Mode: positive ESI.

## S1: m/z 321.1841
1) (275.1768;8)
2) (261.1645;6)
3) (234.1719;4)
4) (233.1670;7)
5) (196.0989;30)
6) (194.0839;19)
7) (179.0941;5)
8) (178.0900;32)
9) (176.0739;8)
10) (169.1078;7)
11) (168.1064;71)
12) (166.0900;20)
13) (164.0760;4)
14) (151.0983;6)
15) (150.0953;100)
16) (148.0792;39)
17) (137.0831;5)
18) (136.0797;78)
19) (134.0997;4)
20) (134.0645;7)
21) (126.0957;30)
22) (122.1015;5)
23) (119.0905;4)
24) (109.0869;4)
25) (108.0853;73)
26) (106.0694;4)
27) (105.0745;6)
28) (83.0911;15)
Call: Tentative composition C17H25N2O4+. The call may need more than this one scan. Much of the strong signal is not assigned to this ion. Elutes at 4.2 min.

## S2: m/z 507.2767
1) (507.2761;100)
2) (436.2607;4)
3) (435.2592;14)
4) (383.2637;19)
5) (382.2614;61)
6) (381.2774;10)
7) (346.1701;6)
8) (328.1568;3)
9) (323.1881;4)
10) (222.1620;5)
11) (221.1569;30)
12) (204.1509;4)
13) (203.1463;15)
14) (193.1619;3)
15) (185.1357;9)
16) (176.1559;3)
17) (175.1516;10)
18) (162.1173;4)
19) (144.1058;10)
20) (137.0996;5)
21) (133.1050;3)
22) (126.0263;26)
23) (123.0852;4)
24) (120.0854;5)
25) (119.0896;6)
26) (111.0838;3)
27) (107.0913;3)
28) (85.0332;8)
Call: Tentative composition C23H43N2O8S+. Elutes at 4.2 min.
Peak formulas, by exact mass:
  m/z 119.0896 C6H15S+
  m/z 120.0854 C5H14NS+
  m/z 133.1050 C7H17S+
  m/z 193.1619 C13H21O+
  m/z 323.1881 C18H27O5+
  m/z 346.1701 C16H28NO5S+
  m/z 381.2774 C21H37N2O4+
  m/z 382.2614 C21H36NO5+
  m/z 435.2592 C20H39N2O6S+
  m/z 507.2761 C23H43N2O8S+ (precursor)

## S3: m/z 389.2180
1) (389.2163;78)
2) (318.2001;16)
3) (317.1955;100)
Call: [M+Na]+ of C17H34O8; best candidate, uncertain: CCCCOCCOCCOCCOCCOCCOCCC(=O)O. This scan alone may not settle the call. Elutes at 4.2 min.
Peak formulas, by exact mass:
  m/z 317.1955 C14H30NaO6+
  m/z 389.2163 C17H34NaO8+ (precursor)
Structure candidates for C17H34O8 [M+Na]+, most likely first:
  CCCCOCCOCCOCCOCCOCCOCCC(=O)O, p=0.62
  other, p=0.38

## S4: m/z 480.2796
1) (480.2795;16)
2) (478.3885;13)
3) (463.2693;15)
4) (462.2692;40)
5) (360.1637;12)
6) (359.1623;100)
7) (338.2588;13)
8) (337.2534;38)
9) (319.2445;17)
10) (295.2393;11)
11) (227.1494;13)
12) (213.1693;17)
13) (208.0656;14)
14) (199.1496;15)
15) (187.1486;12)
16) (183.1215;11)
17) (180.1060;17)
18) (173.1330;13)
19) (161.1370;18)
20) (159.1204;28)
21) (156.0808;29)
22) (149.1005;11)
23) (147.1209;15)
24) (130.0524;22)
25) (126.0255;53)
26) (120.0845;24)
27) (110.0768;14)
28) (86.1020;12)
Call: Tentative composition C26H42NO5S+. Elutes at 4.3 min.
Peak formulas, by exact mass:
  m/z 120.0845 C5H14NS+
  m/z 130.0524 C5H8NO3+
  m/z 147.1209 C8H19S+
  m/z 149.1005 C7H17OS+
  m/z 156.0808 C11H10N+
  m/z 159.1204 C9H19S+
  m/z 161.1370 C9H21S+
  m/z 173.1330 C13H17+
  m/z 180.1060 C7H18NO2S+
  m/z 183.1215 C11H19S+
  m/z 187.1486 C14H19+
  m/z 199.1496 C15H19+
  m/z 208.0656 C7H14NO4S+
  m/z 213.1693 C13H25S+
  m/z 227.1494 C13H23OS+
  m/z 319.2445 C24H31+
  m/z 337.2534 C24H33O+
  m/z 462.2692 C26H40NO4S+
  m/z 480.2795 C26H42NO5S+ (precursor)
Structure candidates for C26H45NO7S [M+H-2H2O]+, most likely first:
  taurohyocholic acid, CC(CCC(=O)NCCS(=O)(=O)O)C1CCC2C3C(O)C(O)C4CC(O)CCC4(C)C3CCC12C, p=0.07
  Taurocholic acid, CC(CCC(=O)NCCS(=O)(=O)O)C1CCC2C3C(O)CC4CC(O)CCC4(C)C3CC(O)C12C, p=0.04
  other, p=0.89

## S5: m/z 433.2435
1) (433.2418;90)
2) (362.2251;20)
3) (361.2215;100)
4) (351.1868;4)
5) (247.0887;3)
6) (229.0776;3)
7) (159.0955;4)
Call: Likely formula C19H38O9 ([M+Na]+, ion C19H38NaO9+). Elutes at 4.3 min.
Peak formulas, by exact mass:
  m/z 361.2215 C16H34NaO7+
  m/z 433.2418 C19H38NaO9+ (precursor)
Structure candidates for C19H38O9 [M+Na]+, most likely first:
  CCCCOCCOCCOCCOCCOCCOCCOCCC(=O)O, p=0.23
  other, p=0.77

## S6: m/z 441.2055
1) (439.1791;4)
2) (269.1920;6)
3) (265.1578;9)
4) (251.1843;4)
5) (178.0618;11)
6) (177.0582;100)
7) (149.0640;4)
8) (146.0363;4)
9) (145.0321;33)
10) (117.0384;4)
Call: [M+H]+ of C24H28N2O6, probably Diferuloyl putrescine, COc1cc(C=CC(=O)NCCCCNC(=O)C=Cc2ccc(O)c(OC)c2)ccc1O. Class: Cinnamic acids and derivatives. This scan alone may not settle the call. Elutes at 4.4 min.
Peak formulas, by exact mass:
  m/z 265.1578 C14H21N2O3+ (*NCCCCNC(=O)C=Cc1ccc(O)c(OC)c1)
  m/z 269.1920 C19H25O+
Structure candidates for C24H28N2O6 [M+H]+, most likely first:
  Diferuloyl putrescine, COc1cc(C=CC(=O)NCCCCNC(=O)C=Cc2ccc(O)c(OC)c2)ccc1O, p=0.74
  other, p=0.26

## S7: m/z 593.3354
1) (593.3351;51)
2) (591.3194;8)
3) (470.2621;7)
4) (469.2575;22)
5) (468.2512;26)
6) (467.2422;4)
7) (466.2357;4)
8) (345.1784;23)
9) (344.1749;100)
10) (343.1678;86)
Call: Likely formula C33H44N4O6 ([M+H]+, ion C33H45N4O6+). Class: Tetrapyrroles and derivatives. Elutes at 4.4 min.
Peak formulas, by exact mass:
  m/z 343.1678 C19H23N2O4+
  m/z 468.2512 C26H34N3O5+
  m/z 593.3351 C33H45N4O6+ (precursor)
Structure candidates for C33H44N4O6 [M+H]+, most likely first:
  CCC1=C(C)C(=O)NC1CC1=NC(=Cc2[nH]c(CC3NC(=O)C(CC)C3C)c(C)c2CCC(=O)O)C(CCC(=O)O)=C1C (in silico), p=0.12
  CCC=C(C)C(Cc1[nH]c(C=C2N=C(CC3NC(=O)C(C)=C3CC)C(C)=C2CCC(=O)O)c(CCC(=O)O)c1C)NC=O, p=0.04
  other, p=0.84

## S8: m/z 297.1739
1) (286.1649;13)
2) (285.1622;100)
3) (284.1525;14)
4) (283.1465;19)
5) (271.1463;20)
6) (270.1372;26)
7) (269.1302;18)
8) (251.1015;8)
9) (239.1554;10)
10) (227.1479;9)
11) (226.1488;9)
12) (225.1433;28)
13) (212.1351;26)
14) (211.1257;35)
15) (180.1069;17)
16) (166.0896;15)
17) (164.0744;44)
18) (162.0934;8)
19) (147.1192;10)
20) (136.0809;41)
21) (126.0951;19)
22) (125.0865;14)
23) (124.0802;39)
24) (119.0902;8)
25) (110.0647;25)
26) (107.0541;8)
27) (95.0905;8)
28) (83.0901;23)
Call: No annotation. Elutes at 4.4 min.

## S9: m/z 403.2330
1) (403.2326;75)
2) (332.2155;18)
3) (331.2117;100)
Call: Likely formula C18H36O8 ([M+Na]+, ion C18H36NaO8+). Elutes at 4.5 min.
Structure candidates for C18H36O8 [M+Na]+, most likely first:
  CC(O)COC(C)COC(C)COC(C)COC(C)COCCC(=O)O, p=0.30
  CCC(C)COCCOCCOCCOCCOCCOCCC(=O)O, p=0.12
  CC(O)COC(C)COC(C)COC(C)COC(C)COC(C)C(=O)O (in silico), p=0.03
  other, p=0.55

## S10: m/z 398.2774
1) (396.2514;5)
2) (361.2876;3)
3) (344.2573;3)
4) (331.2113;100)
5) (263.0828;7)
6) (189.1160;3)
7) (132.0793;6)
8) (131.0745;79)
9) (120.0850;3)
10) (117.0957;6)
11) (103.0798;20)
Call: Tentative composition C18H40NO8+. This ion alone may not settle the call. Elutes at 4.5 min.
Peak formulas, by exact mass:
  m/z 331.2113 C17H31O6+

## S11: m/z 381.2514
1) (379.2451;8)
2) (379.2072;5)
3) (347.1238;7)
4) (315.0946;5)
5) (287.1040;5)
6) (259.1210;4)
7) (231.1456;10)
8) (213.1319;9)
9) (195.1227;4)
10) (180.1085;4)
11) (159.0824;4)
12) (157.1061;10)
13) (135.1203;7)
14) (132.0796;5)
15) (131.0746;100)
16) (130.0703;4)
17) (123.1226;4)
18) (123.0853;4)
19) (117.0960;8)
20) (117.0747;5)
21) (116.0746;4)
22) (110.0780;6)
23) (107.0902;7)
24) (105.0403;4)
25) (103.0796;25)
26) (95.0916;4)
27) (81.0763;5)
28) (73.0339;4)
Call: Tentative composition C18H37O8+. This ion alone may not settle the call. Much of the strong signal is not assigned to this ion. Elutes at 4.5 min.

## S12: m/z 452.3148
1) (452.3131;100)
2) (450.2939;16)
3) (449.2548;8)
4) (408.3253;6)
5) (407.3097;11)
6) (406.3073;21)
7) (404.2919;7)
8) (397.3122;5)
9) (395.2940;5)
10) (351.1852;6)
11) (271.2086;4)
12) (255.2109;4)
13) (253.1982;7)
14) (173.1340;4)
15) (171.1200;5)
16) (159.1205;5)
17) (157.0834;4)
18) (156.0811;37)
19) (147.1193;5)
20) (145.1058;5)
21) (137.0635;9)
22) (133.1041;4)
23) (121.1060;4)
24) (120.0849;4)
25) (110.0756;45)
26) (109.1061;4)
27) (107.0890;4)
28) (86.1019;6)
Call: Likely formula C24H41N3O5 ([M+H]+, ion C24H42N3O5+). Elutes at 4.6 min.

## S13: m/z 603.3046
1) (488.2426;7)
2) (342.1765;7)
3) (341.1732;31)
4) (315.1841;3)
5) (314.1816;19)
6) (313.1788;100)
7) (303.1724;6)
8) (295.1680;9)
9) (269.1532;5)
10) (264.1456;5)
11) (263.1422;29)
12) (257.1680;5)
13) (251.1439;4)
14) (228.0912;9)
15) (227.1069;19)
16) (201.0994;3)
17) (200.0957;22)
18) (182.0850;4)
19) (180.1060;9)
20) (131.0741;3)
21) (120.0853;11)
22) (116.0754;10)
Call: Tentative composition C30H43N4O9+. Elutes at 4.6 min.
Peak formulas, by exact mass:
  m/z 251.1439 C18H19O+
  m/z 257.1680 C16H21N2O+
  m/z 263.1422 C14H19N2O3+
  m/z 269.1532 C13H21N2O4+
  m/z 295.1680 C15H23N2O4+
  m/z 303.1724 C17H23N2O3+
  m/z 313.1788 C15H25N2O5+
  m/z 341.1732 C16H25N2O6+
  m/z 488.2426 C25H34N3O7+

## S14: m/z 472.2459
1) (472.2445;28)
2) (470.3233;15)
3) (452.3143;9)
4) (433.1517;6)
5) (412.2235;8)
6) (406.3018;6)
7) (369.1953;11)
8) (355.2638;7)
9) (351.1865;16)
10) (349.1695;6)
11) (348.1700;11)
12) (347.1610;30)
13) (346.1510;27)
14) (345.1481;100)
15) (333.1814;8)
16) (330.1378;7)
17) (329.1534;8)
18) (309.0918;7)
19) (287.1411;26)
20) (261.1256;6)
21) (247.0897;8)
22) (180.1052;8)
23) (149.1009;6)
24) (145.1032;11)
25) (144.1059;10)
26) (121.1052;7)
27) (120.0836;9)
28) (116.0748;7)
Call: Likely formula C25H33N3O6 ([M+H]+, ion C25H34N3O6+). This scan alone may not settle the call. Elutes at 4.6 min.
Peak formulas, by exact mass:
  m/z 145.1032 C11H13+
  m/z 247.0897 C16H11N2O+
  m/z 261.1256 C14H17N2O3+
  m/z 287.1411 C16H19N2O3+
  m/z 330.1378 C18H20NO5+
  m/z 333.1814 C18H25N2O4+
  m/z 345.1481 C18H21N2O5+
  m/z 347.1610 C18H23N2O5+
  m/z 349.1695 C19H25O6+
  m/z 412.2235 C23H30N3O4+
  m/z 472.2445 C25H34N3O6+ (precursor)

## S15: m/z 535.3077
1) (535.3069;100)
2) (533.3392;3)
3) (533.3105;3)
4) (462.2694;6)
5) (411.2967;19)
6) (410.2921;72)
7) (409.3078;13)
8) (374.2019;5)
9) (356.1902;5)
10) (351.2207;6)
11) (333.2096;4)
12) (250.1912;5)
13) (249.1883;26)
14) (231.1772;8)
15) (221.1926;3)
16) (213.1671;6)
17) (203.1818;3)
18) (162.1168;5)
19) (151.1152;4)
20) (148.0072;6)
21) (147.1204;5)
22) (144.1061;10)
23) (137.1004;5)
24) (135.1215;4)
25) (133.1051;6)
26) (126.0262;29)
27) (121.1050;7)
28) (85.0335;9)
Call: Tentative composition C25H47N2O8S+. Elutes at 4.7 min.
Peak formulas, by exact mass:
  m/z 133.1051 C7H17S+
  m/z 147.1204 C8H19S+
  m/z 148.0072 C4H6NO3S+
  m/z 203.1818 C15H23+
  m/z 221.1926 C15H25O+
  m/z 231.1772 C16H23O+
  m/z 333.2096 C17H33O4S+
  m/z 356.1902 C18H30NO4S+
  m/z 374.2019 C18H32NO5S+
  m/z 409.3078 C23H41N2O4+
  m/z 410.2921 C23H40NO5+
  m/z 535.3069 C25H47N2O8S+ (precursor)
Structure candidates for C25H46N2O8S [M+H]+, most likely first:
  C[N+](C)(C)CC(CC(=O)[O-])OC(=O)CCCCCCCC=CCCCCCC(=O)NCCS(=O)(=O)O (in silico), p=0.22
  other, p=0.78

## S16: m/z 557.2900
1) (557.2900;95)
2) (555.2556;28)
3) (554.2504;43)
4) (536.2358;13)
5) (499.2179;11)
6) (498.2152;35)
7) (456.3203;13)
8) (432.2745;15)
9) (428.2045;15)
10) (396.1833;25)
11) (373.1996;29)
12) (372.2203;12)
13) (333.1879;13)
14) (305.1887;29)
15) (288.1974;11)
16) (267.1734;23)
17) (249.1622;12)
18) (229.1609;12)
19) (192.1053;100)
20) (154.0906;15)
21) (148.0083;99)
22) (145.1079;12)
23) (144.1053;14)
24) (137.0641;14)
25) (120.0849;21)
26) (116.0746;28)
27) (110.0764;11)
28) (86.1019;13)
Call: Tentative composition C25H46N2NaO8S+. This ion alone may not settle the call. Elutes at 4.7 min.
Peak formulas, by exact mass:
  m/z 120.0849 C5H14NS+
  m/z 137.0641 C5H13O2S+
  m/z 148.0083 C4H6NO3S+
  m/z 229.1609 C16H21O+
  m/z 396.1833 C18H31NNaO5S+
  m/z 432.2745 C23H39NNaO5+
  m/z 498.2152 C22H37NNaO8S+
  m/z 557.2900 C25H46N2NaO8S+ (precursor)

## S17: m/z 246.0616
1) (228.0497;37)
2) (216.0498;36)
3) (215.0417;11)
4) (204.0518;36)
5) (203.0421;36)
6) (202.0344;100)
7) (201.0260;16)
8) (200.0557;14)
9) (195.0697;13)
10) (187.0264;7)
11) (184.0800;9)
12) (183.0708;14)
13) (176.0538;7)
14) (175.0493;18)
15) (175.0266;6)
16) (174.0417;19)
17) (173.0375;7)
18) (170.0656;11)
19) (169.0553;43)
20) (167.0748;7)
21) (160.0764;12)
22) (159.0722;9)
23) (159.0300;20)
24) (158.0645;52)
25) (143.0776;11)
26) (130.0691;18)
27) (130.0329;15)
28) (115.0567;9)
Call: Tentative composition C13H12NO2S+. This scan alone may not settle the call. Elutes at 4.7 min.
Peak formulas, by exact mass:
  m/z 130.0329 C5H8NOS+
  m/z 160.0764 C10H10NO+
  m/z 200.0557 C12H10NS+
  m/z 202.0344 C11H8NOS+
  m/z 216.0498 C12H10NOS+
  m/z 228.0497 C13H10NOS+

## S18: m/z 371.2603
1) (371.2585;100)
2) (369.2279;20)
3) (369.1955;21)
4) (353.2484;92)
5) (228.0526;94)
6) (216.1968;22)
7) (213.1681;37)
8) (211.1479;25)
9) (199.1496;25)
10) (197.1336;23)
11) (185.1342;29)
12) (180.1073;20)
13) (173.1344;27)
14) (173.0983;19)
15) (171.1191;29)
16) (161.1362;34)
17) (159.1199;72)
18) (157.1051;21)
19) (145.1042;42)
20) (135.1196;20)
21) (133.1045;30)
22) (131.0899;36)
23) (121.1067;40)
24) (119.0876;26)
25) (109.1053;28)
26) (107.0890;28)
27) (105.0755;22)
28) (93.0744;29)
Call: The ion is C24H35O3+. Much of the strong signal is not assigned to this ion. Elutes at 4.8 min.

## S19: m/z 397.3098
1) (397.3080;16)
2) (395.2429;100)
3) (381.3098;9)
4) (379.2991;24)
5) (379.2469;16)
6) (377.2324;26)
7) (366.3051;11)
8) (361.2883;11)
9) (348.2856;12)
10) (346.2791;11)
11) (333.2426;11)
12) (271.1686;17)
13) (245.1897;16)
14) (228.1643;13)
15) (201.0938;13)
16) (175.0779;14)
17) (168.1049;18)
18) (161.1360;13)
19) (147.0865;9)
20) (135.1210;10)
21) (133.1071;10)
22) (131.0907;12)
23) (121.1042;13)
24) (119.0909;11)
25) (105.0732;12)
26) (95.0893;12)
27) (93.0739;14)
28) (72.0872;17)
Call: The ion is C27H41O2+. This scan alone may not settle the call. Much of the strong signal is not assigned to this ion. Elutes at 4.8 min.

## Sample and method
Organism or sample type: Mus musculus
MS platform: impact
Method: LC-MS C18 positive ESI, maXis Impact
Extract: 50% methanol
Infection phase: post
Latitude and longitude as deposited: 32.84 N, 117.26 W
Treatment: uninfected control
Material: feces
Time: day 90 post-infection
Health: healthy
